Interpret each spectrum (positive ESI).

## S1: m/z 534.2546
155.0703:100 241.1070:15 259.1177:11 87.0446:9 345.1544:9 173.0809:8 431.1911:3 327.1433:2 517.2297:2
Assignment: Tentatively CC1CC(=O)OC(C)CC(=O)OC(C)CC(=O)OC(C)CC(=O)OC(C)CC(=O)OC(C)CC(=O)O1 (C24H36O12, [M+NH4]+). (p = 0.61). Eluted at 9.7 min.
Assigned peaks: 345.1544 C16H25O8+ | 259.1177 C12H19O6+ | 241.1070 C12H17O5+ | 173.0809 C8H13O4+ | 155.0703 C8H11O3+ | 87.0446 C4H7O2+
Ranked candidates for C24H36O12 [M+NH4]+: CC1CC(=O)OC(C)CC(=O)OC(C)CC(=O)OC(C)CC(=O)OC(C)CC(=O)OC(C)CC(=O)O1 61% | CCC1OC(=O)C(CC)OC(=O)C(CC)OC(=O)C(CC)OC(=O)C(CC)OC(=O)C(CC)OC1=O 9% | none of these 30%

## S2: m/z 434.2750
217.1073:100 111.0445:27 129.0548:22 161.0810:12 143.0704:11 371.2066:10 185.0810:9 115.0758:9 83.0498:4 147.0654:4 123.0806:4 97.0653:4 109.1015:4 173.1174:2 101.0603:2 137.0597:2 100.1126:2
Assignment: Best ion formula, uncertain: C21H40NO8+. (p = 0.81). Eluted at 10.1 min.
Assigned peaks: 371.2066 C19H31O7+ loss of C2H9NO | 217.1073 C10H17O5+ | 185.0810 C9H13O4+ | 161.0810 C7H13O4+ | 143.0704 C7H11O3+ | 129.0548 C6H9O3+ | 115.0758 C6H11O2+ | 111.0445 C6H7O2+ | 83.0498 C5H7O+

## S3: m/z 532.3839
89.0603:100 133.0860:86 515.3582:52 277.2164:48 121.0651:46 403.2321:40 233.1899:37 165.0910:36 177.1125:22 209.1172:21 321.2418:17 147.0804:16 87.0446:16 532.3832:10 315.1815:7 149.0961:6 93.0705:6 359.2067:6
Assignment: [M+NH4]+ of C28H50O8, probably CC(C)(C)CC(C)(C)c1ccc(OCCOCCOCCOCCOCCOCCOCCO)cc1. Class: Benzene and substituted derivatives. (p = 0.78). Eluted at 10.2 min.
Assigned peaks: 532.3832 C28H54NO8+ precursor | 515.3582 C28H51O8+ loss of NH3 | 359.2067 C18H31O7+ | 315.1815 C16H27O6+ | 277.2164 C18H29O2+ | 233.1899 C16H25O+ | 209.1172 C12H17O3+ | 165.0910 C10H13O2+ | 149.0961 C10H13O+ | 147.0804 C10H11O+ | 121.0651 C8H9O+ | 93.0705 C7H9+ | 87.0446 C4H7O2+
Ranked candidates for C28H50O8 [M+NH4]+: CC(C)(C)CC(C)(C)c1ccc(OCCOCCOCCOCCOCCOCCOCCO)cc1 78% | none of these 22%

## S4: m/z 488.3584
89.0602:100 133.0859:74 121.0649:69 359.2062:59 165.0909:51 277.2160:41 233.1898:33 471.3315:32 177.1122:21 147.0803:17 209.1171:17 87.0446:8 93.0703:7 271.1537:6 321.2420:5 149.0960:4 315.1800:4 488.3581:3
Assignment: [M+NH4]+ of C26H46O7, probably CC(C)(C)CC(C)(C)c1ccc(OCCOCCOCCOCCOCCOCCO)cc1. Class: Benzene and substituted derivatives. (p = 0.78). Eluted at 10.2 min.
Assigned peaks: 488.3581 C26H50NO7+ precursor | 471.3315 C26H47O7+ loss of NH3 | 359.2062 C18H31O7+ | 233.1898 C16H25O+ | 209.1171 C12H17O3+ | 165.0909 C10H13O2+ | 149.0960 C10H13O+ | 147.0803 C10H11O+ | 121.0649 C8H9O+ | 93.0703 C7H9+ | 87.0446 C4H7O2+
Ranked candidates for C26H46O7 [M+NH4]+: CC(C)(C)CC(C)(C)c1ccc(OCCOCCOCCOCCOCCOCCO)cc1 78% | none of these 22%

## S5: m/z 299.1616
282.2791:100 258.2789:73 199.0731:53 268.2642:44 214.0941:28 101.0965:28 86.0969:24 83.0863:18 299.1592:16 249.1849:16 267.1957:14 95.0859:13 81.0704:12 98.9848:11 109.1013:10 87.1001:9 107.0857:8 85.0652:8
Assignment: Fragments with one fitting formula: 109.1013 C8H13+, 107.0857 C8H11+, 101.0965 C6H13O+, 95.0859 C7H11+, 86.0969 C5H12N+, 85.0652 C5H9O+, 83.0863 C6H11+, 81.0704 C6H9+. No confident formula. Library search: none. Eluted at 10.0 min.

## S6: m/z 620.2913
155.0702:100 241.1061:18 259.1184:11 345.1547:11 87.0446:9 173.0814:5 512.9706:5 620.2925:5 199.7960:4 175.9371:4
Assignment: Likely formula C28H42O14 ([M+NH4]+, ion C28H46NO14+). (p = 0.76). Eluted at 9.9 min.
Assigned peaks: 620.2925 C28H46NO14+ precursor | 345.1547 C16H25O8+ | 259.1184 C12H19O6+ | 173.0814 C8H13O4+ | 155.0702 C8H11O3+ | 87.0446 C4H7O2+
Ranked candidates for C28H42O14 [M+NH4]+: CC1CC(=O)OC(C)CC(=O)OC(C)CC(=O)OC(C)CC(=O)OC(C)CC(=O)OC(C)CC(=O)OC(C)CC(=O)O1 46% | CCC1OC(=O)C(CC)OC(=O)C(CC)OC(=O)C(CC)OC(=O)C(CC)OC(=O)C(CC)OC(=O)C(CC)OC1=O 13% | none of these 41%

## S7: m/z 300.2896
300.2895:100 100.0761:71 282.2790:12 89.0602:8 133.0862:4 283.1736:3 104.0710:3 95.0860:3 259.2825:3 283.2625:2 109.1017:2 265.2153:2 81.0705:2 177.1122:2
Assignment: Likely the lipid SPB 18:1;O2 (C18H37NO2, [M+H]+). (p = 0.83). Eluted at 10.0 min.
Assigned peaks: 300.2895 C18H38NO2+ precursor | 282.2790 C18H36NO+ loss of H2O | 104.0710 C4H10NO2+ | 100.0761 C5H10NO+ | 95.0860 C7H11+

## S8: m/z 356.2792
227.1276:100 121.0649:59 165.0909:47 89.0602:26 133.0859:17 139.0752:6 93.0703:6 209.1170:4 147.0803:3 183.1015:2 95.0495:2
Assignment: Tentatively CC(C)(C)CC(C)(C)c1ccc(OCCOCCOCCO)cc1 (C20H34O4, [M+NH4]+). Class: Benzene and substituted derivatives. (p = 0.64). Eluted at 10.2 min.
Assigned peaks: 227.1276 C12H19O4+ | 165.0909 C10H13O2+ | 139.0752 C8H11O2+ | 121.0649 C8H9O+ | 93.0703 C7H9+
Ranked candidates for C20H34O4 [M+NH4]+: CC(C)(C)CC(C)(C)c1ccc(OCCOCCOCCO)cc1 64% | CCCCCC(C)(C)c1ccc(OCCOCCOCCO)cc1 6% | none of these 30%

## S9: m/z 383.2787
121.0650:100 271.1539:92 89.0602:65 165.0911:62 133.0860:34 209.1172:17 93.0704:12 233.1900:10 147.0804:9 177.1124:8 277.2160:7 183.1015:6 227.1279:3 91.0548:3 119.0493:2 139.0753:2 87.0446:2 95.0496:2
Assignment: [M+H]+ of C22H38O5, probably Triton X-45(n=4), CC(C)(C)CC(C)(C)c1ccc(OCCOCCOCCOCCO)cc1. Class: Benzene and substituted derivatives. (p = 0.76). Eluted at 10.2 min.
Assigned peaks: 277.2160 C18H29O2+ | 271.1539 C14H23O5+ | 233.1900 C16H25O+ | 209.1172 C12H17O3+ | 183.1015 C10H15O3+ | 165.0911 C10H13O2+ | 147.0804 C10H11O+ | 121.0650 C8H9O+ | 93.0704 C7H9+
Ranked candidates for C22H38O5 [M+H]+: Triton X-45(n=4), CC(C)(C)CC(C)(C)c1ccc(OCCOCCOCCOCCO)cc1 76% | none of these 24%

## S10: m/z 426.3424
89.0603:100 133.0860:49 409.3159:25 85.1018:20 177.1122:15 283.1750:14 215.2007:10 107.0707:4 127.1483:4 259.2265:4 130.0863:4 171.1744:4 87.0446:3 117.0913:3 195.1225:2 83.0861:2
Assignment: Tentatively CCCCCCCCCOCCOCCOCCOCCOCCOCCO (C21H44O7, [M+NH4]+). Class: Organooxygen compounds. (p = 0.66). Eluted at 9.8 min.
Assigned peaks: 409.3159 C21H45O7+ loss of NH3 | 283.1750 C12H27O7+ | 215.2007 C13H27O2+ | 177.1122 C8H17O4+ | 133.0860 C6H13O3+ | 89.0603 C4H9O2+ | 85.1018 C6H13+
Ranked candidates for C21H44O7 [M+NH4]+: CCCCCCCCCOCCOCCOCCOCCOCCOCCO 66% | none of these 34%

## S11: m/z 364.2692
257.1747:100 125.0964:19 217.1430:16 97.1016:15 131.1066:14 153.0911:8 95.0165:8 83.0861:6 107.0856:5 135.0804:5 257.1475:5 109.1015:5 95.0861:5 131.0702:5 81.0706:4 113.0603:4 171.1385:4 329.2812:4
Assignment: Best ion formula, uncertain: C18H38NO6+. This ion alone may not settle the call. Much of the strong signal is not assigned to this ion. Eluted at 10.1 min.

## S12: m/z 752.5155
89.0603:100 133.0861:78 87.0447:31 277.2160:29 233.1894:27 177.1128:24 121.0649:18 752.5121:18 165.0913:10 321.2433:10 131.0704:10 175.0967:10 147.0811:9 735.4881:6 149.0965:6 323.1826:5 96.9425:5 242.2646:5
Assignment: Tentatively CC(C)(C)CC(C)(C)c1ccc(OCCOCCOCCOCCOCCOCCOCCOCCOCCOCCOCCOCCO)cc1 (C38H70O13, [M+NH4]+). Class: Benzene and substituted derivatives. (p = 0.58). Eluted at 10.2 min.
Assigned peaks: 752.5121 C38H74NO13+ precursor | 321.2433 C20H33O3+ | 277.2160 C18H29O2+ | 177.1128 C8H17O4+ | 175.0967 C8H15O4+ | 165.0913 C10H13O2+ | 149.0965 C10H13O+ | 147.0811 C10H11O+ | 133.0861 C6H13O3+ | 131.0704 C6H11O3+ | 121.0649 C8H9O+ | 89.0603 C4H9O2+ | 87.0447 C4H7O2+
Ranked candidates for C38H70O13 [M+NH4]+: CC(C)(C)CC(C)(C)c1ccc(OCCOCCOCCOCCOCCOCCOCCOCCOCCOCCOCCOCCO)cc1 58% | CCCCCCCCc1ccc(OCCOCCOCCOCCOCCOCCOCCOCCOCCOCCOCCOCCO)cc1 8% | none of these 34%

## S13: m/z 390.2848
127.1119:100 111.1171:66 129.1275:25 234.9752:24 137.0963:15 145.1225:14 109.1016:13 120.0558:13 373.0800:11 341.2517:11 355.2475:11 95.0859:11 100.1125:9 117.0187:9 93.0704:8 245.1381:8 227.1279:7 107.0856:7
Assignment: Best ion formula, uncertain: C20H40NO6+. (p = 0.81). Eluted at 10.0 min.
Assigned peaks: 245.1381 C12H21O5+ | 145.1225 C8H17O2+ | 137.0963 C9H13O+ | 129.1275 C8H17O+ | 127.1119 C8H15O+ | 117.0187 C4H5O4+ | 111.1171 C8H15+ | 109.1016 C8H13+ | 107.0856 C8H11+ | 100.1125 C6H14N+ | 95.0859 C7H11+ | 93.0704 C7H9+

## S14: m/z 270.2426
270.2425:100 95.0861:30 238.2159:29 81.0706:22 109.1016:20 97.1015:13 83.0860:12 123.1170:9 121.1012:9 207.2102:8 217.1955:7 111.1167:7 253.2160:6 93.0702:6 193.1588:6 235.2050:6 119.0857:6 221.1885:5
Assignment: Likely formula C16H31NO2 ([M+H]+, ion C16H32NO2+). (p = 0.84). Eluted at 9.9 min.
Assigned peaks: 270.2425 C16H32NO2+ precursor | 253.2160 C16H29O2+ loss of NH3 | 217.1955 C16H25+ loss of 2 H2O + NH3 | 193.1588 C13H21O+ loss of C3H11NO | 123.1170 C9H15+ | 121.1012 C9H13+ | 119.0857 C9H11+ | 111.1167 C8H15+ | 109.1016 C8H13+ | 97.1015 C7H13+ | 95.0861 C7H11+ | 93.0702 C7H9+ | 83.0860 C6H11+ | 81.0706 C6H9+
Ranked candidates for C16H31NO2 [M+H]+: COC(=O)CCCCCCCC=CCCCCCN (in silico) 11% | none of these 89%

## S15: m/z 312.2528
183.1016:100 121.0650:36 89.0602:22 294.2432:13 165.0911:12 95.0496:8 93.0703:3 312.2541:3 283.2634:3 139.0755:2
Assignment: [M+NH4]+ of C18H30O3, probably NP-40, CC(C)(C)CC(C)(C)c1ccc(OCCOCCO)cc1. (p = 0.74). Eluted at 10.3 min.
Assigned peaks: 312.2541 C18H34NO3+ precursor | 294.2432 C18H32NO2+ loss of H2O | 183.1016 C10H15O3+ | 165.0911 C10H13O2+ | 121.0650 C8H9O+ | 95.0496 C6H7O+
Ranked candidates for C18H30O3 [M+NH4]+: NP-40, CC(C)(C)CC(C)(C)c1ccc(OCCOCCO)cc1 74% | none of these 26%

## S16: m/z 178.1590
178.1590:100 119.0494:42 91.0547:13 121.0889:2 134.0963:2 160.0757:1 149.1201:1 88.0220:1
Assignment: Best ion formula, uncertain: C12H20N+. Eluted at 9.7 min.

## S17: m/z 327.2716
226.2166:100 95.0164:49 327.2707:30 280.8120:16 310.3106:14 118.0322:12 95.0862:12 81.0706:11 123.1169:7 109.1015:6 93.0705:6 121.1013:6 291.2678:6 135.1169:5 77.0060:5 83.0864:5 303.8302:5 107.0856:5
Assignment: Fragments with one fitting formula: 123.1169 C9H15+, 121.1013 C9H13+, 109.1015 C8H13+, 95.0862 C7H11+, 93.0705 C7H9+, 81.0706 C6H9+. No confident formula. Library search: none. Eluted at 9.9 min.

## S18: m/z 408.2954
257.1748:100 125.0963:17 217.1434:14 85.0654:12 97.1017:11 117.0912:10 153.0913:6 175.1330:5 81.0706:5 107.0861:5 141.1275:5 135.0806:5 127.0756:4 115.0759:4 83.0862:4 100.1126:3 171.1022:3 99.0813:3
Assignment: Formula candidates: C20H42NO7+, score 0.59. Top candidate: [M+NH4]+ of C20H38O7. Assuming C20H42NO7+: assigned ions: 217.1434 C11H21O4+, 175.1330 C9H19O3+, 153.0913 C9H13O2+, 141.1275 C9H17O+, 135.0806 C9H11O+, 127.0756 C7H11O2+, 125.0963 C8H13O+, 117.0912 C6H13O2+, 107.0861 C8H11+, 97.1017 C7H13+, 85.0654 C5H9O+, 81.0706 C6H9+. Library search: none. Eluted at 9.7 min.

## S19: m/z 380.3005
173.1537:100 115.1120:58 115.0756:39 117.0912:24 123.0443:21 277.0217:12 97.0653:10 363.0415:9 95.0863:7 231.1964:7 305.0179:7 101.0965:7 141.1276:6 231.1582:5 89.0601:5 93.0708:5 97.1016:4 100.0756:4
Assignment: Best ion formula, uncertain: C19H42NO6+. (p = 0.64). Eluted at 9.7 min.
Assigned peaks: 231.1964 C13H27O3+ | 173.1537 C10H21O2+ | 141.1276 C9H17O+ | 123.0443 C7H7O2+ | 117.0912 C6H13O2+ | 115.1120 C7H15O+ | 115.0756 C6H11O2+ | 101.0965 C6H13O+ | 97.1016 C7H13+ | 97.0653 C6H9O+ | 95.0863 C7H11+ | 93.0708 C7H9+ | 89.0601 C4H9O2+

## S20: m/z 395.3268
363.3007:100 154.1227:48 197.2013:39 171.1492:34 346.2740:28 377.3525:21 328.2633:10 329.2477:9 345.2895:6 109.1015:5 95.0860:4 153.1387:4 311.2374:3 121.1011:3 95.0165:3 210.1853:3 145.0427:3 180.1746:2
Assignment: Likely formula C23H42N2O3 ([M+H]+, ion C23H43N2O3+). (p = 0.77). Eluted at 9.6 min.
Assigned peaks: 363.3007 C22H39N2O2+ loss of CH4O | 346.2740 C22H36NO2+ loss of CH7NO | 328.2633 C22H34NO+ loss of CH9NO2 | 197.2013 C12H25N2+ | 171.1492 C9H19N2O+ | 154.1227 C9H16NO+ | 109.1015 C8H13+ | 95.0860 C7H11+

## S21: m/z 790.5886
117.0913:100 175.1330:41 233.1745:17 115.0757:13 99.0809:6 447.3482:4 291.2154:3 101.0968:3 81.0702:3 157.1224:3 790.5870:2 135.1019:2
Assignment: [M+NH4]+ of C39H80O14, probably CC(O)COC(C)COC(C)COC(C)COC(C)COC(C)COC(C)COC(C)COC(C)COC(C)COC(C)COC(C)COC(C)CO. Class: Organooxygen compounds. (p = 0.76). Eluted at 9.9 min.
Assigned peaks: 790.5870 C39H84NO14+ precursor | 233.1745 C12H25O4+ | 175.1330 C9H19O3+ | 117.0913 C6H13O2+ | 115.0757 C6H11O2+ | 99.0809 C6H11O+
Ranked candidates for C39H80O14 [M+NH4]+: CC(O)COC(C)COC(C)COC(C)COC(C)COC(C)COC(C)COC(C)COC(C)COC(C)COC(C)COC(C)COC(C)CO 76% | none of these 24%

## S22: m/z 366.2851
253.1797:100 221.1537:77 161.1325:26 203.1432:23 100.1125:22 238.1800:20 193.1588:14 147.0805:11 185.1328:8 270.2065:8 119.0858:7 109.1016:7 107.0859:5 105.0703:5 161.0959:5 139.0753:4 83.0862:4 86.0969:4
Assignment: Fragments with one fitting formula: 161.1325 C12H17+, 147.0805 C10H11O+, 119.0858 C9H11+, 109.1016 C8H13+, 107.0859 C8H11+, 100.1125 C6H14N+. Formula candidates: C18H40NO6+, score 0.42. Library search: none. Eluted at 10.0 min.

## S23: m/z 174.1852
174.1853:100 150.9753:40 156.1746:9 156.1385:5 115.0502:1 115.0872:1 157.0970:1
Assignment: Likely formula C10H23NO ([M+H]+, ion C10H24NO+). Eluted at 10.0 min.

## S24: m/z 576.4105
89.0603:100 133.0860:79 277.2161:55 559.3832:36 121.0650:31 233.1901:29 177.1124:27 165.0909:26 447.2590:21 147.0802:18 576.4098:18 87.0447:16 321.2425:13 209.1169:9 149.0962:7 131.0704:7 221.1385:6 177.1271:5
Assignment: Tentatively Anapoe-X-114, CC(C)(C)CC(C)(C)c1ccc(OCCOCCOCCOCCOCCOCCOCCOCCO)cc1 (C30H54O9, [M+NH4]+). (p = 0.53). Eluted at 10.2 min.
Assigned peaks: 576.4098 C30H58NO9+ precursor | 447.2590 C22H39O9+ | 277.2161 C18H29O2+ | 233.1901 C16H25O+ | 221.1385 C10H21O5+ | 209.1169 C12H17O3+ | 177.1271 C12H17O+ | 177.1124 C8H17O4+ | 165.0909 C10H13O2+ | 149.0962 C10H13O+ | 147.0802 C10H11O+ | 133.0860 C6H13O3+ | 131.0704 C6H11O3+ | 121.0650 C8H9O+ | 89.0603 C4H9O2+ | 87.0447 C4H7O2+
Ranked candidates for C30H54O9 [M+NH4]+: Anapoe-X-114, CC(C)(C)CC(C)(C)c1ccc(OCCOCCOCCOCCOCCOCCOCCOCCO)cc1 53% | CCCCCCCCc1ccc(OCCOCCOCCOCCOCCOCCOCCOCCO)cc1 11% | none of these 36%

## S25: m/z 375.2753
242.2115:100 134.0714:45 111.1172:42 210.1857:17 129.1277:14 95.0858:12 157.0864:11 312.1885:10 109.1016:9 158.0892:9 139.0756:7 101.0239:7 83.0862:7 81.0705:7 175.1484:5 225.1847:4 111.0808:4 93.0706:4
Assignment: Best ion formula, uncertain: C21H35N4O2+. (p = 0.64). Eluted at 9.8 min.
Assigned peaks: 242.2115 C14H28NO2+ | 225.1847 C14H25O2+ | 210.1857 C13H24NO+ | 175.1484 C13H19+ | 139.0756 C8H11O2+ | 134.0714 C7H8N3+ | 129.1277 C8H17O+ | 111.1172 C8H15+ | 111.0808 C7H11O+ | 109.1016 C8H13+ | 95.0858 C7H11+ | 93.0706 C7H9+ | 83.0862 C6H11+ | 81.0705 C6H9+

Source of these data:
Mass spectrometer: Q Exactive
Run type: blank
Method: basic mobile phase
Data set: 2D-DOM I
